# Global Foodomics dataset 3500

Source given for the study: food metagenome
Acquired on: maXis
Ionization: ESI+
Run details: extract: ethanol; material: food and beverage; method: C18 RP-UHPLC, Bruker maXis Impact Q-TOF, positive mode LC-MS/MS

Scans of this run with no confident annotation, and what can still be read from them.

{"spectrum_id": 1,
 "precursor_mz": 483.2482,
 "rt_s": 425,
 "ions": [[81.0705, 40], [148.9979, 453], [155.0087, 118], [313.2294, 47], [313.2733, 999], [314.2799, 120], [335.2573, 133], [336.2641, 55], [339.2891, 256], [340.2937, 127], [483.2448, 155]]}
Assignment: Likely formula C23H41O7P ([M+Na]+, ion C23H41NaO7P+). Likely class: Glycerophospholipids.
Annotated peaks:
  483.2448 C23H41NaO7P+ precursor
  335.2573 C19H36NaO3+
  313.2733 C19H37O3+
  148.9979 C2H7NaO4P+
Structure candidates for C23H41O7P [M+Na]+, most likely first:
  0.49 CCC=CCC=CCC=CCCCCCCCC(=O)OCC(O)COP(=O)(O)OCC
  0.51 not listed

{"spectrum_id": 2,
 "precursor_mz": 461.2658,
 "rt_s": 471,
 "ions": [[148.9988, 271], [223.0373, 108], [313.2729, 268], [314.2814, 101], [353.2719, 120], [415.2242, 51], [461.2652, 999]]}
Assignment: [M+Na]+ of C21H43O7P; a weak lead is CCCCCCCCCCCCCCCC(=O)OCC(O)COP(=O)(O)OCC or something close to it.
Annotated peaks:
  461.2652 C21H43NaO7P+ precursor
  415.2242 C19H37NaO6P+ (C2H6O lost)
  353.2719 C21H37O4+
  148.9988 C2H7NaO4P+
Structure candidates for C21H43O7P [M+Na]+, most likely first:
  0.68 CCCCCCCCCCCCCCCC(=O)OCC(O)COP(=O)(O)OCC
  0.32 not listed

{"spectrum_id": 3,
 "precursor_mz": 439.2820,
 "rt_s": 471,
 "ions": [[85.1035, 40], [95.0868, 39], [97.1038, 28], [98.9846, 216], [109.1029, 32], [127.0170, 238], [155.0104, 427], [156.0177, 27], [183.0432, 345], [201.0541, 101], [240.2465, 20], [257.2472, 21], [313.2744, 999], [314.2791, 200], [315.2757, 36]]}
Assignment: [M+H]+ of C21H43O7P; a weak lead is CCCCCCCCCCCCCCCC(=O)OCC(O)COP(=O)(O)OCC or something close to it. Likely class: Glycerophospholipids.
Annotated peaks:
  313.2744 C19H37O3+
  201.0541 C5H14O6P+
  183.0432 C5H12O5P+
  155.0104 C3H8O5P+
  127.0170 C2H8O4P+
  98.9846 H4O4P+
Structure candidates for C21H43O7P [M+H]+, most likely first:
  0.69 CCCCCCCCCCCCCCCC(=O)OCC(O)COP(=O)(O)OCC
  0.07 CCCCCCCCCCCCCCCC(=O)OCC(O)COP(=O)(OC)OC
  0.24 not listed

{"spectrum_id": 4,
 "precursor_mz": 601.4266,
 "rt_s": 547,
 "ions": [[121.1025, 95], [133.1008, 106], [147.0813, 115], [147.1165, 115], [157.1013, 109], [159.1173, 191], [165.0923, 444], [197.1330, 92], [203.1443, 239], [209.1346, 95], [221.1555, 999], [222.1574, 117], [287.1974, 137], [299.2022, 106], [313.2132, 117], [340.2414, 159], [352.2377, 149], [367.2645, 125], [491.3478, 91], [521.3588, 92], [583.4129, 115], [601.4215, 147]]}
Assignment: Ion formula probably C40H57O4+.
Annotated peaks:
  601.4215 C40H57O4+ precursor
  367.2645 C25H35O2+
  340.2414 C23H32O2+•
  299.2022 C20H27O2+
  221.1555 C14H21O2+
  209.1346 C16H17+
  203.1443 C14H19O+
  197.1330 C15H17+
  165.0923 C10H13O2+
  159.1173 C12H15+
  157.1013 C12H13+
  147.1165 C11H15+
  147.0813 C10H11O+
  133.1008 C10H13+
  121.1025 C9H13+

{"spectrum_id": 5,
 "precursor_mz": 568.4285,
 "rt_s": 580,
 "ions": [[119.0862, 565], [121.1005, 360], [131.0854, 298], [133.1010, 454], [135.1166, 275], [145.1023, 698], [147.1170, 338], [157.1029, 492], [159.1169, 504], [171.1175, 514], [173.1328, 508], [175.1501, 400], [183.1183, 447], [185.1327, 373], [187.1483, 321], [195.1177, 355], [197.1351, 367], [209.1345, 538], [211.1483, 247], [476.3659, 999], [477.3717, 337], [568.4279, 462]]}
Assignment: Low-mass fragments fit 173.1328 C13H17+, 171.1175 C13H15+, 159.1169 C12H15+, 157.1029 C12H13+, 147.1170 C11H15+, 145.1023 C11H13+, 135.1166 C10H15+, 133.1010 C10H13+, 131.0854 C10H11+, 119.0862 C9H11+. Formula: undetermined. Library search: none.

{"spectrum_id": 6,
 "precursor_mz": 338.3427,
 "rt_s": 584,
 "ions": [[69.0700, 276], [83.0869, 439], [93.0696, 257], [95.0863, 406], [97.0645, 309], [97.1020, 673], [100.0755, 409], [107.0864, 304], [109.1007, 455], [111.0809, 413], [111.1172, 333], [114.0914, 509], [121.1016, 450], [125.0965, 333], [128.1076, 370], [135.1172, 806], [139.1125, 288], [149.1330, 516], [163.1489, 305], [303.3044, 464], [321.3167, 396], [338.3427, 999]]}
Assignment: A weak lead: FA 22:1 amide, C22H43NO, [M+H]+.
Annotated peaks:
  338.3427 C22H44NO+ precursor
  321.3167 C22H41O+ (NH3 lost)
  303.3044 C22H39+ (H2O + NH3 lost)
  163.1489 C12H19+
  149.1330 C11H17+
  139.1125 C9H15O+
  135.1172 C10H15+
  128.1076 C7H14NO+
  125.0965 C8H13O+
  121.1016 C9H13+
  114.0914 C6H12NO+
  111.1172 C8H15+
  111.0809 C7H11O+
  109.1007 C8H13+
  107.0864 C8H11+
  100.0755 C5H10NO+
  97.1020 C7H13+
  97.0645 C6H9O+
  95.0863 C7H11+
  93.0696 C7H9+
  83.0869 C6H11+
  69.0700 C5H9+

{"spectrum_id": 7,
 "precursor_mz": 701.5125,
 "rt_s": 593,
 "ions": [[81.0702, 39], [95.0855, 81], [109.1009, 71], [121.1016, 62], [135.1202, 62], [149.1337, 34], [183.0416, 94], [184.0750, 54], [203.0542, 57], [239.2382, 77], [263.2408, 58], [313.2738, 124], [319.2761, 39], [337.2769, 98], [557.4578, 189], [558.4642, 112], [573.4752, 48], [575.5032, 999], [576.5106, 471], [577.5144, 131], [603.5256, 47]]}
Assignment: [M+H]+ of C39H73O8P; a weak lead is 1-palmitoyl-2-linoleoyl-glycero-3-phosphoethanol, CCCCCC=CCC=CCCCCCCCC(=O)OC(COC(=O)CCCCCCCCCCCCCCC)COP(=O)(O)OCC or something close to it. Likely class: Glycerophospholipids.
Annotated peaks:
  576.5106 C37H68O4+•
  575.5032 C37H67O4+
  558.4642 C36H62O4+•
  557.4578 C36H61O4+
  337.2769 C21H37O3+
  313.2738 C19H37O3+
  239.2382 C16H31O+
  183.0416 C5H12O5P+
  121.1016 C9H13+
  109.1009 C8H13+
  95.0855 C7H11+
Structure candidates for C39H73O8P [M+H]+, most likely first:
  0.54 1-palmitoyl-2-linoleoyl-glycero-3-phosphoethanol, CCCCCC=CCC=CCCCCCCCC(=O)OC(COC(=O)CCCCCCCCCCCCCCC)COP(=O)(O)OCC
  0.13 CCCCCC=CCC=CCCCCCCCC(=O)OCC(COP(=O)(O)OCC)OC(=O)CCCCCCCCCCCCCCC
  0.03 CCCCCC=CCC=CCCCCCCCC(=O)OC(COC(=O)C(C)CCCCCCCCCCCCC)COP(=O)(O)OCC
  0.30 not listed

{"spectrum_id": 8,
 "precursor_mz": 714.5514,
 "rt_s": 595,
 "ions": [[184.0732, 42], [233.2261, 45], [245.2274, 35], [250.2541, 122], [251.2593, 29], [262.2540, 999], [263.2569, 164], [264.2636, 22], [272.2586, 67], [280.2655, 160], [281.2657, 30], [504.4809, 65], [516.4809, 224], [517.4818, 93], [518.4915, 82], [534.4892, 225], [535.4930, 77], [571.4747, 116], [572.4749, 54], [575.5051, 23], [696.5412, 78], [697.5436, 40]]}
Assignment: A weak lead: HexCer 34:2;O3, C40H75NO9, [M+H]+.
Annotated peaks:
  696.5412 C40H74NO8+ (H2O lost)
  571.4747 C37H63O4+
  534.4892 C34H64NO3+
  516.4809 C34H62NO2+
  504.4809 C33H62NO2+
  280.2655 C18H34NO+
  272.2586 C16H34NO2+
  262.2540 C18H32N+
  250.2541 C17H32N+
  233.2261 C17H29+

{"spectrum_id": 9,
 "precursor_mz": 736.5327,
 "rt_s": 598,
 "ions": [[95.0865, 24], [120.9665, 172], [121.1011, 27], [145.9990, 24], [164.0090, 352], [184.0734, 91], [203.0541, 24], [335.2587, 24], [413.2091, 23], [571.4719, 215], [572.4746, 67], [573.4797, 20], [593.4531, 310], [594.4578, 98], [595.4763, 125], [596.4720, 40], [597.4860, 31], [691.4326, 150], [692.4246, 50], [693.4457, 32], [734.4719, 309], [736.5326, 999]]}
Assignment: A weak lead: HexCer 34:2;O3, C40H75NO9, [M+Na]+. Another ion of the same compound would help confirm this.
Annotated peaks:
  736.5326 C40H75NNaO9+ precursor
  597.4860 C37H66NaO4+
  595.4763 C39H63O4+
  203.0541 C6H12NaO6+
  164.0090 C6H5NaO4+•
  121.1011 C9H13+
  95.0865 C7H11+

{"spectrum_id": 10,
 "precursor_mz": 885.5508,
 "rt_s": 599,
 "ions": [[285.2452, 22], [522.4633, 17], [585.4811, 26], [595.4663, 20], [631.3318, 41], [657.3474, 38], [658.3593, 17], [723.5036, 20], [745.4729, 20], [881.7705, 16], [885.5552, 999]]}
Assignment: Ion formula probably C45H83NaO13P+. This scan alone may not settle the call.

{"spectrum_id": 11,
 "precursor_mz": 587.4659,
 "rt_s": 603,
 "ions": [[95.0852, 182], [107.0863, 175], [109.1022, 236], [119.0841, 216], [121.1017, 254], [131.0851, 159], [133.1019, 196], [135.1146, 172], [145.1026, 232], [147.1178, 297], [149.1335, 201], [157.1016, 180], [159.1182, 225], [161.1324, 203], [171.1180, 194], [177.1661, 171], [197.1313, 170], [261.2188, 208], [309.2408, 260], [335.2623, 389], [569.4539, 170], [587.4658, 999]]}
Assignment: Composition C37H63O5+; not identified further.
Annotated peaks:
  587.4658 C37H63O5+ precursor
  171.1180 C13H15+
  161.1324 C12H17+
  159.1182 C12H15+
  157.1016 C12H13+
  149.1335 C11H17+
  147.1178 C11H15+
  145.1026 C11H13+
  133.1019 C10H13+
  121.1017 C9H13+
  109.1022 C8H13+
  107.0863 C8H11+
  95.0852 C7H11+

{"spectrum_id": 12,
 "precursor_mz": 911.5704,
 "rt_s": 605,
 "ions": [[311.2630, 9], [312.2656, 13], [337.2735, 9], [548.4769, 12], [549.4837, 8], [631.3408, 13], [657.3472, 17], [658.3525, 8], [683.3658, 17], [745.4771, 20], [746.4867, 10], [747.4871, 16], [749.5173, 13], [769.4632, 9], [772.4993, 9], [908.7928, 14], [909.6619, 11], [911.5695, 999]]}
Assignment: Ion formula probably C47H85NaO13P+. Another ion of the same compound would help confirm this.

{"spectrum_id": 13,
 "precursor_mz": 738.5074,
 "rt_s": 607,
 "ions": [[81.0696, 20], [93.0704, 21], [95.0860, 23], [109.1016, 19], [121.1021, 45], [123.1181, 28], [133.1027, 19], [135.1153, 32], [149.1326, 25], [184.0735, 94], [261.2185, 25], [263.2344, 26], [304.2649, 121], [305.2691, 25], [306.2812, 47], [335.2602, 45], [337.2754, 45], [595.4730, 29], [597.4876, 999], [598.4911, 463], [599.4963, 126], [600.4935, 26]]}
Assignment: Composition C41H73NO8P+; not identified further.

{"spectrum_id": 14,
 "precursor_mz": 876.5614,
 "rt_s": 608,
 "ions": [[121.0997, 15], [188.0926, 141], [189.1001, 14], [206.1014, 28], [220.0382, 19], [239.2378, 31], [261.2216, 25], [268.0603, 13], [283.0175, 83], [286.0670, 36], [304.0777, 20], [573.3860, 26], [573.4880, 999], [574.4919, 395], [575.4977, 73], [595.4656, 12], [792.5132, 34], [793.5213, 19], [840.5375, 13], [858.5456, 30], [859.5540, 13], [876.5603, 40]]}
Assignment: A weak lead: PI 34:2, C43H79O13P, [M+CH3CN+H]+. Another ion of the same compound would help confirm this.
Annotated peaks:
  876.5603 C45H83NO13P+ precursor
  573.4880 C37H65O4+
  283.0175 C15H8O4P+
  188.0926 C8H14NO4+

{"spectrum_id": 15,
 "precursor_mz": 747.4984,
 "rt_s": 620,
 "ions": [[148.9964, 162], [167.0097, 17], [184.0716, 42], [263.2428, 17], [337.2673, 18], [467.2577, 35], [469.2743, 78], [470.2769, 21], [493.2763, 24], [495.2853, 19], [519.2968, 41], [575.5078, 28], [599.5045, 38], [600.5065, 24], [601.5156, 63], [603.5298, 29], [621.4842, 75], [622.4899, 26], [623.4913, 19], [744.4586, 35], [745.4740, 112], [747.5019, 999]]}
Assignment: Ion formula probably C41H73NaO8P+.
Annotated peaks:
  747.5019 C41H73NaO8P+ precursor
  575.5078 C37H67O4+
  495.2853 C25H45NaO6P+
  469.2743 C25H42O6P+
  167.0097 C2H9NaO5P+
